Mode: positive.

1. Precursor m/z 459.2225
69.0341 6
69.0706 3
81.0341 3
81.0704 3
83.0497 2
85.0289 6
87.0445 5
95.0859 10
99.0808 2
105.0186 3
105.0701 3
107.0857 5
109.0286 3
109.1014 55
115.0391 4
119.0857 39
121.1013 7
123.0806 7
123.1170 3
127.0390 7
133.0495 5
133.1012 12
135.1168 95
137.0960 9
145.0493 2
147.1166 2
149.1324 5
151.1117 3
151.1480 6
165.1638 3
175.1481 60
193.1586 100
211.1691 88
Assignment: Tentatively CC1=CC(=O)CC(C)(C)C1CCC(C)OC1OC(COC(=O)CC(=O)O)C(O)C(O)C1O or a related isomer (C22H34O10, [M+H]+). Likely class: Fatty Acyls. Confidence 0.70. RT = 5.1 min.
Fragment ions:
  69.0341 C4H5O+
  85.0289 C4H5O2+
  87.0445 C4H7O2+
  95.0859 C7H11+
  107.0857 C8H11+
  109.1014 C8H13+
  115.0391 C5H7O3+
  119.0857 C9H11+
  121.1013 C9H13+
  123.0806 C8H11O+
  127.0390 C6H7O3+
  133.0495 C5H9O4+
  133.1012 C10H13+
  135.1168 C10H15+
  137.0960 C9H13O+
  149.1324 C11H17+
  151.1480 C11H19+
  175.1481 C13H19+
  193.1586 C13H21O+
  211.1691 C13H23O2+
Structure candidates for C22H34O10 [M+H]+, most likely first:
  CC1=CC(=O)CC(C)(C)C1CCC(C)OC1OC(COC(=O)CC(=O)O)C(O)C(O)C1O 0.70
  none of these 0.30

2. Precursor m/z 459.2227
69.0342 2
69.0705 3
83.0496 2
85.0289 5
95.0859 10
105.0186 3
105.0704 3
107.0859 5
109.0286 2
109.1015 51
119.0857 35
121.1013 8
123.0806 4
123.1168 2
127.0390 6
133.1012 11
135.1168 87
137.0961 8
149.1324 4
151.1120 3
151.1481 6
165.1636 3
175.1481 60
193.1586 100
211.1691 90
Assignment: Tentatively CC1=CC(=O)CC(C)(C)C1CCC(C)OC1OC(COC(=O)CC(=O)O)C(O)C(O)C1O or a related isomer (C22H34O10, [M+H]+). Likely class: Fatty Acyls. Confidence 0.70. RT = 5.1 min.
Fragment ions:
  85.0289 C4H5O2+
  95.0859 C7H11+
  107.0859 C8H11+
  109.1015 C8H13+
  119.0857 C9H11+
  121.1013 C9H13+
  123.0806 C8H11O+
  127.0390 C6H7O3+
  133.1012 C10H13+
  135.1168 C10H15+
  137.0961 C9H13O+
  149.1324 C11H17+
  151.1481 C11H19+
  175.1481 C13H19+
  193.1586 C13H21O+
  211.1691 C13H23O2+
Structure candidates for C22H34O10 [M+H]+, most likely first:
  CC1=CC(=O)CC(C)(C)C1CCC(C)OC1OC(COC(=O)CC(=O)O)C(O)C(O)C1O 0.70
  none of these 0.30

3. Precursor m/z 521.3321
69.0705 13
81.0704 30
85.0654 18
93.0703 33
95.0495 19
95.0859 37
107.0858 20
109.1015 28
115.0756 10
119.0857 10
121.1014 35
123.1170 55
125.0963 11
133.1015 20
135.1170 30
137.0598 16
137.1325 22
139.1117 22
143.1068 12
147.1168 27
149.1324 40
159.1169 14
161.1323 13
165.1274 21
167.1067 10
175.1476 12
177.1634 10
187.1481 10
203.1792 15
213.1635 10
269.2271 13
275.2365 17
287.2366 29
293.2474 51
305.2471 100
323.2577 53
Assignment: Low-mass fragments fit 165.1274 C11H17O+, 161.1323 C12H17+, 159.1169 C12H15+, 149.1324 C11H17+, 147.1168 C11H15+, 143.1068 C8H15O2+, 139.1117 C9H15O+, 137.1325 C10H17+, 137.0598 C8H9O2+, 135.1170 C10H15+, 133.1015 C10H13+, 125.0963 C8H13O+, 123.1170 C9H15+, 121.1014 C9H13+, 119.0857 C9H11+, 115.0756 C6H11O2+, 109.1015 C8H13+, 107.0858 C8H11+, 95.0859 C7H11+, 95.0495 C6H7O+, 93.0703 C7H9+, 85.0654 C5H9O+, 81.0704 C6H9+. No confident formula. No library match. RT = 5.1 min

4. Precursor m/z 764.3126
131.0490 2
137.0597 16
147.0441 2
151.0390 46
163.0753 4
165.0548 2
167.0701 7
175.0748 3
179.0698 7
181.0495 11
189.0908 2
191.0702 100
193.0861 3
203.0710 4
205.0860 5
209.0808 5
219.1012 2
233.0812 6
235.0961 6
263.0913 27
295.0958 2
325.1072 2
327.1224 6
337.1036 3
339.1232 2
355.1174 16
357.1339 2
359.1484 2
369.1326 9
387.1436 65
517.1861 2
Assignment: Tentatively COc1cc(C2OC(c3cc(OC)c(OC(CO)C(O)c4ccc(OC5OC(CO)C(O)C(O)C5O)c(OC)c4)c(OC)c3)C3COCC23)ccc1O or a related isomer (C37H46O16, [M+NH4]+). Likely class: Lignan glycosides. Confidence 0.52. RT = 5.1 min.
Fragment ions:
  137.0597 C8H9O2+
  151.0390 C8H7O3+
  167.0701 C9H11O3+
  179.0698 C10H11O3+
  181.0495 C9H9O4+
  191.0702 C11H11O3+
  203.0710 C12H11O3+
  205.0860 C12H13O3+
  209.0808 C11H13O4+
  233.0812 C13H13O4+
  235.0961 C13H15O4+
  263.0913 C14H15O5+
  327.1224 C19H19O5+
  355.1174 C20H19O6+
  369.1326 C21H21O6+
  387.1436 C21H23O7+

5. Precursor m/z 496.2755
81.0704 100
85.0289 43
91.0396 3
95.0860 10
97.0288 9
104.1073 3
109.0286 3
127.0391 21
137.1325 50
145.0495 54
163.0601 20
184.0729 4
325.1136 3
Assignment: Tentatively Jasminoside N, CC(C)=CCCC(C)=CCOC1OC(COC2OC(CO)C(O)C(O)C2O)C(O)C(O)C1O or a related isomer (C22H38O11, [M+NH4]+). Likely class: Prenol lipids. Confidence 0.51. RT = 5.1 min.
Fragment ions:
  81.0704 C6H9+
  85.0289 C4H5O2+
  95.0860 C7H11+
  97.0288 C5H5O2+
  127.0391 C6H7O3+
  137.1325 C10H17+
  145.0495 C6H9O4+
  163.0601 C6H11O5+
Structure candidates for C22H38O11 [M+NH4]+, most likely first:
  Jasminoside N, CC(C)=CCCC(C)=CCOC1OC(COC2OC(CO)C(O)C(O)C2O)C(O)C(O)C1O 0.12
  C=CC(C)(CCC=C(C)C)OC1OC(CO)C(OC2OC(CO)C(O)C(O)C2O)C(O)C1O 0.09
  CC(C)=CCCC(C)=CCOC1OC(CO)C(OC2OC(CO)C(O)C(O)C2O)C(O)C1O 0.06
  C=CC(C)(CCC=C(C)C)OC1OC(COC2OC(CO)C(O)C(O)C2O)C(O)C(O)C1O (in silico) 0.03
  none of these 0.70

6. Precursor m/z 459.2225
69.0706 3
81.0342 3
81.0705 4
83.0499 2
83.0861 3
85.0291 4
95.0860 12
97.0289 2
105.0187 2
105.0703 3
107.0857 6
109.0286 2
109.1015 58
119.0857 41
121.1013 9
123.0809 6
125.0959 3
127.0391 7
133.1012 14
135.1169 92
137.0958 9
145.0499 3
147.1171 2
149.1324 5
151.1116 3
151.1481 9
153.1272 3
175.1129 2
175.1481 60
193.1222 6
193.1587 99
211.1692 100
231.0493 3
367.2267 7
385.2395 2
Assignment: Tentatively CC1=CC(=O)CC(C)(C)C1CCC(C)OC1OC(COC(=O)CC(=O)O)C(O)C(O)C1O or a related isomer (C22H34O10, [M+H]+). Likely class: Fatty Acyls. Confidence 0.70. RT = 5.1 min.
Fragment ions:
  81.0705 C6H9+
  95.0860 C7H11+
  107.0857 C8H11+
  109.1015 C8H13+
  119.0857 C9H11+
  121.1013 C9H13+
  123.0809 C8H11O+
  127.0391 C6H7O3+
  133.1012 C10H13+
  135.1169 C10H15+
  137.0958 C9H13O+
  149.1324 C11H17+
  151.1481 C11H19+
  175.1481 C13H19+
  193.1222 C12H17O2+
  193.1587 C13H21O+
  211.1692 C13H23O2+
Structure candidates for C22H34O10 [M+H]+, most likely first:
  CC1=CC(=O)CC(C)(C)C1CCC(C)OC1OC(COC(=O)CC(=O)O)C(O)C(O)C1O 0.70
  none of these 0.30

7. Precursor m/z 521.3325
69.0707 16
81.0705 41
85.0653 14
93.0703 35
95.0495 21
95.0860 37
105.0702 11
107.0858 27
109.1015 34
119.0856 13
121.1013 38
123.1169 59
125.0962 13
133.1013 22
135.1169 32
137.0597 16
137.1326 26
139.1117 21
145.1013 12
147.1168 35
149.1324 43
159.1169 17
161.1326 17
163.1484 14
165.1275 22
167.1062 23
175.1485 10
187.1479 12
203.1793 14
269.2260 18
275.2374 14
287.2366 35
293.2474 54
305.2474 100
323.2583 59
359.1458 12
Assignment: Ion formula probably C27H45N4O6+. This ion alone may not settle the call. Confidence 0.66. RT = 5.1 min.
Fragment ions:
  69.0707 C5H9+
  81.0705 C6H9+
  85.0653 C5H9O+
  93.0703 C7H9+
  95.0495 C6H7O+
  95.0860 C7H11+
  105.0702 C8H9+
  107.0858 C8H11+
  109.1015 C8H13+
  119.0856 C9H11+
  121.1013 C9H13+
  123.1169 C9H15+
  125.0962 C8H13O+
  133.1013 C10H13+
  135.1169 C10H15+
  137.0597 C8H9O2+
  137.1326 C10H17+
  139.1117 C9H15O+
  145.1013 C11H13+
  147.1168 C11H15+
  149.1324 C11H17+
  159.1169 C12H15+
  161.1326 C12H17+
  163.1484 C12H19+
  165.1275 C11H17O+
  167.1062 C10H15O2+
  175.1485 C13H19+
  187.1479 C14H19+
  203.1793 C15H23+
  269.2260 C20H29+
  275.2374 C19H31O+
  287.2366 C20H31O+
  293.2474 C19H33O2+
  305.2474 C20H33O2+
  323.2583 C20H35O3+

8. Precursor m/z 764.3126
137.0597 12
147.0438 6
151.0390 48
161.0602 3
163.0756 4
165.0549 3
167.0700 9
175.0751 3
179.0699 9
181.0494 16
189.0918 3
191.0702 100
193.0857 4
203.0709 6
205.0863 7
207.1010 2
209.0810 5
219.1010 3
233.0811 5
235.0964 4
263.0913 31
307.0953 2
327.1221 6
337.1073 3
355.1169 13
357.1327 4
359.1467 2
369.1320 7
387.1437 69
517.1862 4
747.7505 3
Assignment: Tentatively COc1cc(C2OC(c3cc(OC)c(OC(CO)C(O)c4ccc(OC5OC(CO)C(O)C(O)C5O)c(OC)c4)c(OC)c3)C3COCC23)ccc1O or a related isomer (C37H46O16, [M+NH4]+). Likely class: Lignan glycosides. Confidence 0.52. RT = 5.1 min.
Fragment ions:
  137.0597 C8H9O2+
  147.0438 C9H7O2+
  151.0390 C8H7O3+
  163.0756 C10H11O2+
  167.0700 C9H11O3+
  179.0699 C10H11O3+
  181.0494 C9H9O4+
  191.0702 C11H11O3+
  203.0709 C12H11O3+
  205.0863 C12H13O3+
  209.0810 C11H13O4+
  233.0811 C13H13O4+
  235.0964 C13H15O4+
  263.0913 C14H15O5+
  327.1221 C19H19O5+
  355.1169 C20H19O6+
  369.1320 C21H21O6+
  387.1437 C21H23O7+

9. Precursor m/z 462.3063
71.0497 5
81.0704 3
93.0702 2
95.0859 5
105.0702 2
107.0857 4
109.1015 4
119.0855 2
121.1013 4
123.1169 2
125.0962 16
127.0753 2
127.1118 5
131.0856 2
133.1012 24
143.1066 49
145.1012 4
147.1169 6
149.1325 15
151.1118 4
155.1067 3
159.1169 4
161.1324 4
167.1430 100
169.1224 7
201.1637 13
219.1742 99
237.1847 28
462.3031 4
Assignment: Ion C23H44NO8+, likely [M+NH4]+ of C23H40O8; structure open. Confidence 0.81. RT = 5.1 min.
Fragment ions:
  71.0497 C4H7O+
  95.0859 C7H11+
  107.0857 C8H11+
  109.1015 C8H13+
  125.0962 C8H13O+
  127.1118 C8H15O+
  133.1012 C10H13+
  143.1066 C8H15O2+
  145.1012 C11H13+
  147.1169 C11H15+
  149.1325 C11H17+
  159.1169 C12H15+
  161.1324 C12H17+
  167.1430 C11H19O+
  169.1224 C10H17O2+
  201.1637 C15H21+
  219.1742 C15H23O+
  237.1847 C15H25O2+
  462.3031 precursor

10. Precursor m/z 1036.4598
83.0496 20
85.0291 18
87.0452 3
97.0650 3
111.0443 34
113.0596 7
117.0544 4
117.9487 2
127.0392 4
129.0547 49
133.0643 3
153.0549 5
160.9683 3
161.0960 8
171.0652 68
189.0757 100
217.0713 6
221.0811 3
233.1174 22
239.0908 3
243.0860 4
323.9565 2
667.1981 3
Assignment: Ion C47H74NO24+, likely [M+NH4]+ of C47H70O24; structure open. Confidence 0.90. RT = 5.1 min.
Fragment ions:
  83.0496 C5H7O+
  85.0291 C4H5O2+
  111.0443 C6H7O2+
  113.0596 C6H9O2+
  117.0544 C5H9O3+
  127.0392 C6H7O3+
  129.0547 C6H9O3+
  153.0549 C8H9O3+
  161.0960 C11H13O+
  171.0652 C8H11O4+
  189.0757 C8H13O5+
  217.0713 C9H13O6+
  233.1174 C14H17O3+

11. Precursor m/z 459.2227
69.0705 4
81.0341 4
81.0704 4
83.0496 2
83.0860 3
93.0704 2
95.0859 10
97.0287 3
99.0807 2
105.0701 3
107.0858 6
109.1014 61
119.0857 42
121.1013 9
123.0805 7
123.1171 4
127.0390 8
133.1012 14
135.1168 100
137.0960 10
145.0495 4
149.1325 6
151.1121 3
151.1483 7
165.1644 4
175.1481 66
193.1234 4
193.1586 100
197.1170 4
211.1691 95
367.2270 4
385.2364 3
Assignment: Tentatively CC1=CC(=O)CC(C)(C)C1CCC(C)OC1OC(COC(=O)CC(=O)O)C(O)C(O)C1O or a related isomer (C22H34O10, [M+H]+). Likely class: Fatty Acyls. Confidence 0.70. RT = 5.2 min.
Fragment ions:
  69.0705 C5H9+
  81.0341 C5H5O+
  95.0859 C7H11+
  107.0858 C8H11+
  109.1014 C8H13+
  119.0857 C9H11+
  121.1013 C9H13+
  123.0805 C8H11O+
  127.0390 C6H7O3+
  133.1012 C10H13+
  135.1168 C10H15+
  137.0960 C9H13O+
  145.0495 C6H9O4+
  149.1325 C11H17+
  151.1483 C11H19+
  175.1481 C13H19+
  193.1586 C13H21O+
  211.1691 C13H23O2+
Structure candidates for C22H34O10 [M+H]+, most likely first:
  CC1=CC(=O)CC(C)(C)C1CCC(C)OC1OC(COC(=O)CC(=O)O)C(O)C(O)C1O 0.70
  none of these 0.30

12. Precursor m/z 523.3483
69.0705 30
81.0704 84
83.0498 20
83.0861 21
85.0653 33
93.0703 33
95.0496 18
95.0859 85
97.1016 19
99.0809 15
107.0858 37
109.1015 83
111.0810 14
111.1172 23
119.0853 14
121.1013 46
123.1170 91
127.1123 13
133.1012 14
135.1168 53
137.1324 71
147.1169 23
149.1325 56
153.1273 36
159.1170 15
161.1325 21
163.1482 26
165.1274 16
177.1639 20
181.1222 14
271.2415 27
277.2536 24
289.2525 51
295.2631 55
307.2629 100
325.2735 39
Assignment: Low-mass fragments fit 165.1274 C11H17O+, 163.1482 C12H19+, 161.1325 C12H17+, 159.1170 C12H15+, 153.1273 C10H17O+, 149.1325 C11H17+, 147.1169 C11H15+, 137.1324 C10H17+, 135.1168 C10H15+, 133.1012 C10H13+, 127.1123 C8H15O+, 123.1170 C9H15+, 121.1013 C9H13+, 119.0853 C9H11+, 111.1172 C8H15+, 111.0810 C7H11O+, 109.1015 C8H13+, 107.0858 C8H11+, 99.0809 C6H11O+, 97.1016 C7H13+, 95.0859 C7H11+, 95.0496 C6H7O+, 93.0703 C7H9+, 85.0653 C5H9O+, 83.0861 C6H11+, 81.0704 C6H9+. Ranked ion formulas (unconfirmed): C27H47N4O6+ (score 0.16, explains 96%). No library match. RT = 5.2 min

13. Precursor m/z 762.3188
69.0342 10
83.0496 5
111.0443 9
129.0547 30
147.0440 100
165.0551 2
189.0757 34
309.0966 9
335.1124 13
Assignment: Ion C34H52NO18+, likely [M+NH4]+ of C34H48O18; structure open. This scan alone may not settle the call. Confidence 0.86. RT = 5.2 min.
Fragment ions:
  69.0342 C4H5O+
  83.0496 C5H7O+
  111.0443 C6H7O2+
  129.0547 C6H9O3+
  147.0440 C9H7O2+
  189.0757 C8H13O5+
  309.0966 C15H17O7+
  335.1124 C17H19O7+

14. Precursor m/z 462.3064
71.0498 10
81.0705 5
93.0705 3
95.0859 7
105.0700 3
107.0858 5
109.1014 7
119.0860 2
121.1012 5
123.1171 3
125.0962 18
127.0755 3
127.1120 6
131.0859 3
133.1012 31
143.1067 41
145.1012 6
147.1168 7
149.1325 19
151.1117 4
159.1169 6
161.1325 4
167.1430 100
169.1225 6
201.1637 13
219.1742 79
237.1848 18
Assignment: Ion C23H44NO8+, likely [M+NH4]+ of C23H40O8; structure open. Confidence 0.81. RT = 5.2 min.
Fragment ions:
  71.0498 C4H7O+
  81.0705 C6H9+
  95.0859 C7H11+
  107.0858 C8H11+
  109.1014 C8H13+
  121.1012 C9H13+
  125.0962 C8H13O+
  127.1120 C8H15O+
  133.1012 C10H13+
  143.1067 C8H15O2+
  145.1012 C11H13+
  147.1168 C11H15+
  149.1325 C11H17+
  151.1117 C10H15O+
  159.1169 C12H15+
  161.1325 C12H17+
  167.1430 C11H19O+
  169.1225 C10H17O2+
  201.1637 C15H21+
  219.1742 C15H23O+
  237.1848 C15H25O2+

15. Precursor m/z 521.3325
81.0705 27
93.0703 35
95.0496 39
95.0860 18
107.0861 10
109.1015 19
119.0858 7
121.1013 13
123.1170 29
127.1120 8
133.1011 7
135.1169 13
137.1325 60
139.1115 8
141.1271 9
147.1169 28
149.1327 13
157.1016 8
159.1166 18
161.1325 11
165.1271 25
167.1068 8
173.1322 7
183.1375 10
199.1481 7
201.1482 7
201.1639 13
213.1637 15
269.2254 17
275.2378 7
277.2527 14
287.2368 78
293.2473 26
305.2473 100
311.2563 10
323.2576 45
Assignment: Ion formula probably C27H45N4O6+. This ion alone may not settle the call. Confidence 0.65. RT = 5.2 min.
Fragment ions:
  81.0705 C6H9+
  93.0703 C7H9+
  95.0496 C6H7O+
  95.0860 C7H11+
  107.0861 C8H11+
  109.1015 C8H13+
  119.0858 C9H11+
  121.1013 C9H13+
  123.1170 C9H15+
  127.1120 C8H15O+
  133.1011 C10H13+
  135.1169 C10H15+
  137.1325 C10H17+
  139.1115 C9H15O+
  141.1271 C9H17O+
  147.1169 C11H15+
  149.1327 C11H17+
  157.1016 C12H13+
  159.1166 C12H15+
  161.1325 C12H17+
  165.1271 C11H17O+
  167.1068 C10H15O2+
  173.1322 C13H17+
  183.1375 C11H19O2+
  199.1481 C15H19+
  201.1482 C11H21O3+
  201.1639 C15H21+
  213.1637 C16H21+
  275.2378 C19H31O+
  277.2527 C19H33O+
  287.2368 C20H31O+
  293.2473 C19H33O2+
  305.2473 C20H33O2+
  323.2576 C20H35O3+

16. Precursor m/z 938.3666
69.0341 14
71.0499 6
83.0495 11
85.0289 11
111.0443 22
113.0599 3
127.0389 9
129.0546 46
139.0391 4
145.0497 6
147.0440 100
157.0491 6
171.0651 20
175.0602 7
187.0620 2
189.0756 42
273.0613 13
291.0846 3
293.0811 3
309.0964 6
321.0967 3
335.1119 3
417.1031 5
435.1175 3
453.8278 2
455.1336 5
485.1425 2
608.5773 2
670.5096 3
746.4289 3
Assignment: Ion C44H60NO21+, likely [M+NH4]+ of C44H56O21; structure open. Confidence 0.81. RT = 5.2 min.
Fragment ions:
  69.0341 C4H5O+
  71.0499 C4H7O+
  83.0495 C5H7O+
  85.0289 C4H5O2+
  111.0443 C6H7O2+
  127.0389 C6H7O3+
  129.0546 C6H9O3+
  145.0497 C6H9O4+
  147.0440 C9H7O2+
  157.0491 C7H9O4+
  171.0651 C8H11O4+
  175.0602 C7H11O5+
  189.0756 C8H13O5+
  273.0613 C11H13O8+
  309.0964 C15H17O7+
  417.1031 C17H21O12+
  455.1336 C24H23O9+

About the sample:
Organism: Amelanchier arborea
Acquired on: Orbitrap Fusion
This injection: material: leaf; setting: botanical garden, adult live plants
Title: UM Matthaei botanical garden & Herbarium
